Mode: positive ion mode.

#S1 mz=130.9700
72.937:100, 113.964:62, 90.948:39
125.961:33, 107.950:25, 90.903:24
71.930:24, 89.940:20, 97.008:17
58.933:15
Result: Likely inorganic or metal-containing ion. Eluted at 0.3 min.

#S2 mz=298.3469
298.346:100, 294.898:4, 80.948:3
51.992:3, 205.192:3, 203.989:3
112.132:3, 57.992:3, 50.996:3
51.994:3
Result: Ion formula probably C20H44N+. Eluted at 6.8 min.

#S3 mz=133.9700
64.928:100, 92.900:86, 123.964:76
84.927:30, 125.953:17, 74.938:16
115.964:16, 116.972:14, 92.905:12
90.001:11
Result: Likely inorganic or metal-containing ion. Eluted at 11.9 min.

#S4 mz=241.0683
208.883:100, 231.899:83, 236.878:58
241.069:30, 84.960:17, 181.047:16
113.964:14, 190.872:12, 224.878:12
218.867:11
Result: Likely inorganic or metal-containing ion. Eluted at 12.0 min.

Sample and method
Instrument: Q Exactive
Study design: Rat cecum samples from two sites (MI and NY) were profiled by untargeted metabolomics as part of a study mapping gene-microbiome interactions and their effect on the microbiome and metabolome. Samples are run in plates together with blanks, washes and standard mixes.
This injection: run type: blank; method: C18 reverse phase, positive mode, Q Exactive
Dataset: CMI - SEED - Cecum Metabolomics
Tags: rat, cecum, SEED, CMI
